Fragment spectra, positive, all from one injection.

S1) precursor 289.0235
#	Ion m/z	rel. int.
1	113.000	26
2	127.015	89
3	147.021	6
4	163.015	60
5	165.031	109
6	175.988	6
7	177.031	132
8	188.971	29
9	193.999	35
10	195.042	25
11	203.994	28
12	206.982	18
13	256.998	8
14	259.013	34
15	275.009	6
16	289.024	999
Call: Likely COP1(=O)OCC2(CO1)COP(=O)(OC)OC2 (C7H14O8P2, [M+H]+). Observed at 2.3 min.
Possible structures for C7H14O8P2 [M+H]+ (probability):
COP1(=O)OCC2(CO1)COP(=O)(OC)OC2: 78%
not listed: 22%
Fragment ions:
289.024 C7H15O8P2+ (precursor)
275.009 C6H13O8P2+
259.013 C6H13O7P2+
256.998 C6H11O7P2+
206.982 C2H9O7P2+
195.042 C6H12O5P+
188.971 C2H7O6P2+
177.031 C6H10O4P+
165.031 C5H10O4P+
163.015 C5H8O4P+
147.021 C5H8O3P+
127.015 C2H8O4P+
113.000 CH6O4P+

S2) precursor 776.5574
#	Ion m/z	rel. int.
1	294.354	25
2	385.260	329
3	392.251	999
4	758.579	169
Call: Ion formula probably C45H79NO7P+. Observed at 25.7 min.
Fragment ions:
385.260 C24H35NO3+•

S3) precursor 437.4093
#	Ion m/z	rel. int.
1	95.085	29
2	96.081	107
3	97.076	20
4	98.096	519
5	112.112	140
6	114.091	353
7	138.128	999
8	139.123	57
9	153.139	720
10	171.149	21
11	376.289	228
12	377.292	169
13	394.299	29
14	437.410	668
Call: Ion formula probably C27H53N2O2+. Observed at 13.9 min.
Fragment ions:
437.410 C27H53N2O2+ (precursor)
153.139 C9H17N2+
139.123 C8H15N2+
138.128 C9H16N+
114.091 C6H12NO+
112.112 C7H14N+
98.096 C6H12N+
96.081 C6H10N+

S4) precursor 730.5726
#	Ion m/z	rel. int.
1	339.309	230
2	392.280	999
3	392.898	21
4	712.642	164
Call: The ion is C41H81NO7P+. This scan alone may not settle the call. Observed at 23.0 min.
Fragment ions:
392.280 C23H38NO4+

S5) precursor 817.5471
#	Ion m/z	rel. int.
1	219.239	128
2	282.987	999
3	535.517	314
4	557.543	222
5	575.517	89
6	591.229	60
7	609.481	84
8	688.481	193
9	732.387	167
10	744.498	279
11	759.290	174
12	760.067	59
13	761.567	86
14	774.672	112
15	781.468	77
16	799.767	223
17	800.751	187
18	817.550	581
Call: Ion formula probably C48H73N4O7+. Another ion of the same compound would help confirm this. Observed at 13.8 min.

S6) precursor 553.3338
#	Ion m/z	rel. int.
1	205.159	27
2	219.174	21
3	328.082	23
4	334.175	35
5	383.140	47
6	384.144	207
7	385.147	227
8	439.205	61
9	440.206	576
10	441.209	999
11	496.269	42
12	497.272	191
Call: Ion formula probably C34H48O4P+. What was isolated is the M+2 isotope of that ion. Observed at 15.2 min.

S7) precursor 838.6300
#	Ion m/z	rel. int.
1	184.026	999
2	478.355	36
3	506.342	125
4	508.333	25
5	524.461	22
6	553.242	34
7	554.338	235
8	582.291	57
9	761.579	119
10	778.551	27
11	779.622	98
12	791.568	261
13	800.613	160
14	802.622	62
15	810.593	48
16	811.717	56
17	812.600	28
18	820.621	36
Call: Ion formula probably C48H89NO8P+. Observed at 21.9 min.

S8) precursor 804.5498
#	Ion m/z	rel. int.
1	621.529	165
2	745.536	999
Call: Ion C44H80NNaO8P+, likely [M+Na]+ of C44H80NO8P; structure open. Class: Glycerophospholipids. This scan alone may not settle the call. Observed at 18.8 min.
Fragment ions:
745.536 C42H77NNaO6P+•

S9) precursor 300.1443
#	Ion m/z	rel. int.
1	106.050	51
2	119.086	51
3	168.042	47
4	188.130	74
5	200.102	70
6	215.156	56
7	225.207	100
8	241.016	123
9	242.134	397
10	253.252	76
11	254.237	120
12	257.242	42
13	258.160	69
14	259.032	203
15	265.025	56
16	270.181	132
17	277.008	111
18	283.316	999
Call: By mass alone: 119.086 C9H11+, 106.050 C3H8NO3+. No formula scored well. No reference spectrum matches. Observed at 1.5 min.

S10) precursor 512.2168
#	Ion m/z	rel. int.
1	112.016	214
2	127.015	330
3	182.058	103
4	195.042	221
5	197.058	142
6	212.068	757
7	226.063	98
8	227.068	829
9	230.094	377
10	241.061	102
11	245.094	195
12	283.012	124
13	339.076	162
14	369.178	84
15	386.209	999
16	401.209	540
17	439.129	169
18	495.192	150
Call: Mass differences fit NH3 to 495.192. Formula candidates: C21H40NO9P2+ (95% of fragment height). Under C21H40NO9P2+: assigned ions: 495.192 C21H37O9P2+, 439.129 C17H29O9P2+, 401.209 C20H34O6P+, 386.209 C19H33NO5P+, 339.076 C12H21O7P2+, 283.012 C8H13O7P2+, 245.094 C11H18O4P+, 241.061 C11H14O4P+, 230.094 C10H17NO3P+, 227.068 C7H16O6P+, 226.063 C10H13NO3P+, 212.068 C6H15NO5P+, 197.058 C6H14O5P+, 195.042 C6H12O5P+, 182.058 C5H13NO4P+, 127.015 C2H8O4P+. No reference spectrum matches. Observed at 3.7 min.

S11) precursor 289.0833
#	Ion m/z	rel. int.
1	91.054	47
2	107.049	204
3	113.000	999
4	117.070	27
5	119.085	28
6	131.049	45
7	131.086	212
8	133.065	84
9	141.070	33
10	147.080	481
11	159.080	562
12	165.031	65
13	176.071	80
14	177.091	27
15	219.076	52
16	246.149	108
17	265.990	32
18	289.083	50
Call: Formula candidates: C12H18O6P+ (84% of fragment height); C13H18ClO5+ (84% of fragment height). If right, neutral C12H17O6P, [M+H]+. Under C12H18O6P+: fragments: 165.031 C5H10O4P+, 159.080 C11H11O+, 147.080 C10H11O+, 133.065 C9H9O+, 131.086 C10H11+, 131.049 C9H7O+, 113.000 CH6O4P+, 107.049 C7H7O+, 91.054 C7H7+. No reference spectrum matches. Observed at 3.0 min.

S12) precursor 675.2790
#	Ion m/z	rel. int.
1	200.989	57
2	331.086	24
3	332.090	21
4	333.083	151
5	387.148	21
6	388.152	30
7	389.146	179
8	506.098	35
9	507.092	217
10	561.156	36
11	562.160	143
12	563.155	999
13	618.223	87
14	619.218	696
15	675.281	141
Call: Mass differences fit C4H8 to 619.218. No formula scored well. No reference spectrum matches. Observed at 6.7 min.

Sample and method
Species: Homo sapiens
MS platform: LTQ Velos ETD
This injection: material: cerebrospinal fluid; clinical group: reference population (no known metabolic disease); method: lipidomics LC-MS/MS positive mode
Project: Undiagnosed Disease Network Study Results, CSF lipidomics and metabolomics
